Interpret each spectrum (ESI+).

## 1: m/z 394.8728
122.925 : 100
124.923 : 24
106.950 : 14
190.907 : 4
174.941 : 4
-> Likely inorganic or metal-containing ion. Eluted at 1.2 min.

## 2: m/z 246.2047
246.206 : 100 = precursor
102.091 : 77 = C5H12NO+
62.061 : 23 = C2H8NO+
203.048 : 21
73.029 : 18 = C3H5O2+
106.085 : 17 = C4H12NO2+
146.120 : 17
88.040 : 14 = C3H6NO2+
147.115 : 7
128.106 : 7 = C7H14NO+
123.116 : 6 = C9H15+
129.115 : 5
85.026 : 5
81.071 : 5 = C6H9+
-> Ion C13H28NO3+, likely [M+H]+ of C13H27NO3; structure open. This scan alone may not settle the call. Eluted at 3.2 min.

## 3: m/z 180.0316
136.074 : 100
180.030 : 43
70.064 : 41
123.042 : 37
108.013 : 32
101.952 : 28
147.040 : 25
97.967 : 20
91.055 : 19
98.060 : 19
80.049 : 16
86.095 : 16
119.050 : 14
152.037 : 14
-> Ion formula probably C5H10NO4S+. Much of the strong signal is not assigned to this ion. Eluted at 1.8 min.

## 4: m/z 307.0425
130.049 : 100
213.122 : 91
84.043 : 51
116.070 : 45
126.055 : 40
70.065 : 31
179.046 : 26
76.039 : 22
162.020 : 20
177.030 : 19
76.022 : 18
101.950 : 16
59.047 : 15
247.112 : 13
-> Low-mass fragments fit 130.049 C5H8NO3+, 116.070 C5H10NO2+, 76.039 C2H6NO2+, 70.065 C4H8N+. No formula scored well. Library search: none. Eluted at 3.5 min.

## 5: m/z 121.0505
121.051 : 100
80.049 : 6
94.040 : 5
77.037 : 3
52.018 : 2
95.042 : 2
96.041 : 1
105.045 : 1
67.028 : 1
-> Ion C5H5N4+, likely [M+H]+ of C5H4N4; structure open. Eluted at 1.7 min.

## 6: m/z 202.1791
85.029 : 100 = C4H5O2+
102.092 : 64 = C5H12NO+
202.179 : 63 = precursor
62.060 : 40 = C2H8NO+
60.080 : 25 = C3H10N+
145.050 : 13
142.991 : 6
133.008 : 6
114.996 : 5
-> [M+H]+ of C11H23NO2; a weak lead is 4-Hydroxy-1-(2-hydroxyethyl)-2,2,6,6-tetramethylpiperidine, CC1(C)CC(O)CC(C)(C)N1CCO or something close to it. Eluted at 2.0 min.
Candidates for C11H23NO2 [M+H]+, with the chance of each: 4-Hydroxy-1-(2-hydroxyethyl)-2,2,6,6-tetramethylpiperidine, CC1(C)CC(O)CC(C)(C)N1CCO, p=0.41; 1-(2-hydroxyethyl)-2,2,5,5-tetramethylpiperidin-4-ol, CC1(C)CN(CCO)C(C)(C)CC1O, p=0.09; 1-hydroxy-2,2,6-trimethyl-6-propylpiperidin-4-ol, CCCC1(C)CC(O)CC(C)(C)N1O, p=0.04; 1-(2-hydroxyethyl)-2,2,5,6-tetramethylpiperidin-4-ol, CC1C(O)CC(C)(C)N(CCO)C1C, p=0.03; 1-(2-hydroxyethyl)-2,2,6,6-tetramethylpiperidin-3-ol, CC1(C)CCC(O)C(C)(C)N1CCO, p=0.03; none of these, p=0.40

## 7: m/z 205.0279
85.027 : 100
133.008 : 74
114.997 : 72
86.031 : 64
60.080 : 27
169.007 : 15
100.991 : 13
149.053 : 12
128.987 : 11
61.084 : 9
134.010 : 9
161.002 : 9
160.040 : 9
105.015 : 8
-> Precursor loses 2 H2O to 169.007. No formula scored well. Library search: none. Eluted at 1.9 min.

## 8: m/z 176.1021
99.079 : 100
57.034 : 81 = C3H5O+
70.065 : 79 = C4H8N+
60.079 : 78 = C3H10N+
113.072 : 25 = C5H9N2O+ (CH5NO2 lost)
117.056 : 23
115.083 : 20
56.049 : 20 = C3H6N+
71.049 : 19 = C4H7O+
163.008 : 17
95.052 : 16
89.023 : 16 = C3H5O3+ (C3H9N3 lost)
116.018 : 15
120.008 : 13
-> Ion formula probably C6H14N3O3+. Eluted at 1.3 min.

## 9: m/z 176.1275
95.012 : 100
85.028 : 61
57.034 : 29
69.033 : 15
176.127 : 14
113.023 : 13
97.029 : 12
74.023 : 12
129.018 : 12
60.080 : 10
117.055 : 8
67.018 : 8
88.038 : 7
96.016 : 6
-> Ion formula C8H18NO3+; adduct and structure open. Eluted at 1.6 min.

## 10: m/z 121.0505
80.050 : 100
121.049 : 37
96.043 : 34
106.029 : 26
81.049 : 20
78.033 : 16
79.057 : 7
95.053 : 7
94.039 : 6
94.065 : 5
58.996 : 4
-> Ion formula C5H5N4+; adduct and structure open. Much of the strong signal is not assigned to this ion. Eluted at 2.3 min.

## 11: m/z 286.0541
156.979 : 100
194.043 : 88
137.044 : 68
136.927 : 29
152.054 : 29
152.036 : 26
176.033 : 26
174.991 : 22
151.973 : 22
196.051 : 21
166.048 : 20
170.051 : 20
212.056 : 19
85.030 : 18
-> No formula scored well. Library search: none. Eluted at 2.0 min.

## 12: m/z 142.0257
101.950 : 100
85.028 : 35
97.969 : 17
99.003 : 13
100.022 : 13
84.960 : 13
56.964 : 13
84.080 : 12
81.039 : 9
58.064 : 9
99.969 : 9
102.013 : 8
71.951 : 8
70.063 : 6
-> Ion formula probably C2H9NO4P+. Much of the strong signal is not assigned to this ion. Eluted at 2.0 min.

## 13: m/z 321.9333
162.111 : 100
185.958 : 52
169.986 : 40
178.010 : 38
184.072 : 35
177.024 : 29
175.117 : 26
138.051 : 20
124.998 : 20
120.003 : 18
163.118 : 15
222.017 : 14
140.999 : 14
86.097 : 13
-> Low-mass fragments fit 86.097 C5H12N+. No formula scored well. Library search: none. Eluted at 1.2 min.

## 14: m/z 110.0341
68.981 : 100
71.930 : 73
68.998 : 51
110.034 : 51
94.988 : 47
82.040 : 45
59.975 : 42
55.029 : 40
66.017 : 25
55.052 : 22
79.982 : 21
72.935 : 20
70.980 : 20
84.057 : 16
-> Ion formula probably C4H4N3O+. Possibly formed in the source. Much of the strong signal is not assigned to this ion. Eluted at 3.4 min.

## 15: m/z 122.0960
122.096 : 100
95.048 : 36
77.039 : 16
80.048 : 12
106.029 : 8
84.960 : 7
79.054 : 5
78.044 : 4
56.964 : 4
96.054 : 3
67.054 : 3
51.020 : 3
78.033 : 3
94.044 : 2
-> Ion C8H12N+, likely [M+H]+ of C8H11N; structure open. Eluted at 2.6 min.

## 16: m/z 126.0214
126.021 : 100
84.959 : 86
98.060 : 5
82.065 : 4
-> Ion formula probably C2H8NO3S+. This spectrum alone may not be enough to confirm it. Eluted at 3.3 min.

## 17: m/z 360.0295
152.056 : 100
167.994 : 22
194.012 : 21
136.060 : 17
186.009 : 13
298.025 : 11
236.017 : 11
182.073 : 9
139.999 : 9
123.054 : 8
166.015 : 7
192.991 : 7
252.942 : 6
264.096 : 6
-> Formula candidates: C12H14N3O6S2+ (88% of fragment height). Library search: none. Eluted at 1.9 min.

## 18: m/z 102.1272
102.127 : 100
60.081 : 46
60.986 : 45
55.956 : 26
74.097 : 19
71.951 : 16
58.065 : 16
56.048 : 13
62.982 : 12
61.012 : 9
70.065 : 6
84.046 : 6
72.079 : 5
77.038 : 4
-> Ion formula C6H16N+; adduct and structure open. Eluted at 3.3 min.

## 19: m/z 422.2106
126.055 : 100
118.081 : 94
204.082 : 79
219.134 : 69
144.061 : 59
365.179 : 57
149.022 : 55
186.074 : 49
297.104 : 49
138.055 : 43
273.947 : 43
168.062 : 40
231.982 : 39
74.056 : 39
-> Precursor loses C8H13NO5 to 219.134. No formula scored well. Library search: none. Eluted at 3.1 min.

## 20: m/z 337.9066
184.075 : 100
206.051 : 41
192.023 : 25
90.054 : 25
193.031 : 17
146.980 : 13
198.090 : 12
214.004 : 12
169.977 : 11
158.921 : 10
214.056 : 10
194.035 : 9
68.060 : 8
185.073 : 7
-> Low-mass fragments fit 90.054 C3H8NO2+. No formula scored well. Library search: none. Eluted at 1.3 min.

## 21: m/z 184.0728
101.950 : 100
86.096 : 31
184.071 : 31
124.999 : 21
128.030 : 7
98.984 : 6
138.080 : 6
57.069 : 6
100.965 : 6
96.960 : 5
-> Ion formula probably C5H15NO4P+. Much of the strong signal is not assigned to this ion. Eluted at 2.5 min.

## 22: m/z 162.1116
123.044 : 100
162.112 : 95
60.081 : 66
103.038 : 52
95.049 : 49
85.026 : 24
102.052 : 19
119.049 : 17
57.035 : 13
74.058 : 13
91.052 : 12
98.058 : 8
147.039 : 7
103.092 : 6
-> Ion formula C7H16NO3+; adduct and structure open. Eluted at 2.4 min.

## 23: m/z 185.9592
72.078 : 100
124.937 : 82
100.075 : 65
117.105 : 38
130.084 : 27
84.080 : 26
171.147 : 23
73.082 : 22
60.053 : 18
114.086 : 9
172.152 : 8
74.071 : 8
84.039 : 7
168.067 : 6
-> No formula scored well. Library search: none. Eluted at 1.2 min.

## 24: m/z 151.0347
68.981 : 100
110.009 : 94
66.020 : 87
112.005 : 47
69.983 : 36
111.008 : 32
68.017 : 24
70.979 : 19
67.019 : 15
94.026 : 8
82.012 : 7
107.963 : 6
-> No formula scored well. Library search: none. Eluted at 1.1 min.

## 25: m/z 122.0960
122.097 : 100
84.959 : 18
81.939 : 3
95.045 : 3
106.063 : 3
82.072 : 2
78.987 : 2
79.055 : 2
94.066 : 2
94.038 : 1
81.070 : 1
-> Ion formula probably C8H12N+. Eluted at 0.1 min.

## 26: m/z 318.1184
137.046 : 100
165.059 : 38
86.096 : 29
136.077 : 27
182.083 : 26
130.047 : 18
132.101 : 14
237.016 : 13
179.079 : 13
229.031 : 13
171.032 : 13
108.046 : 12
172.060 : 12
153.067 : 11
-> Precursor loses C6H10O4 to 172.060. Low-mass fragments fit 86.096 C5H12N+. No formula scored well. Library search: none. Eluted at 1.7 min.

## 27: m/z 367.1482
230.079 : 100 = C13H12NO3+
229.095 : 73 = C13H13N2O2+
247.107 : 50 = C13H15N2O3+
202.085 : 41 = C12H12NO2+
332.113 : 40 = C17H18NO6+ (H2O + NH3 lost)
188.070 : 39 = C11H10NO2+
156.080 : 35 = C11H10N+
144.079 : 28
258.109 : 21
168.077 : 20
296.086 : 18
333.119 : 17
184.077 : 17
284.090 : 16 = C16H14NO4+ (CH9NO3 lost)
-> Likely 1-beta-D-Glucopyranosyl-L-tryptophan, NC(Cc1cn(C2OC(CO)C(O)C(O)C2O)c2ccccc12)C(=O)O or a close isomer (C17H22N2O7, [M+H]+). Eluted at 3.6 min.
Candidates for C17H22N2O7 [M+H]+, with the chance of each: Tryptophan 2-C-mannoside, NC(Cc1c(C2OC(CO)C(O)C(O)C2O)[nH]c2ccccc12)C(=O)O, p=0.30; O=C(O)C1Cc2c([nH]c3ccccc23)C(C(O)C(O)C(O)C(O)CO)N1, p=0.12; 1-beta-D-Glucopyranosyl-L-tryptophan, NC(Cc1cn(C2OC(CO)C(O)C(O)C2O)c2ccccc12)C(=O)O, p=0.10; none of these, p=0.48

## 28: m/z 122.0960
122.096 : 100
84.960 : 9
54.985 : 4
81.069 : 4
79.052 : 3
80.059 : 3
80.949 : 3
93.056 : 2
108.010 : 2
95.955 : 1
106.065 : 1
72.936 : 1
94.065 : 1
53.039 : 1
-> Ion formula C8H12N+; adduct and structure open. Eluted at 3.2 min.

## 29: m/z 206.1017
87.032 : 100
85.029 : 97 = C4H5O2+
86.031 : 53
72.081 : 34 = C4H10N+
60.081 : 31 = C3H10N+
146.982 : 17
60.045 : 16 = C2H6NO+
147.053 : 15
126.024 : 11
95.059 : 11
88.035 : 8
145.104 : 8
84.080 : 8 = C5H10N+
146.083 : 7
-> Ion formula probably C8H16NO5+. Eluted at 1.6 min.

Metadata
Study organism: Homo sapiens
Instrument: 6545 Q-TOF LC/MS
Title: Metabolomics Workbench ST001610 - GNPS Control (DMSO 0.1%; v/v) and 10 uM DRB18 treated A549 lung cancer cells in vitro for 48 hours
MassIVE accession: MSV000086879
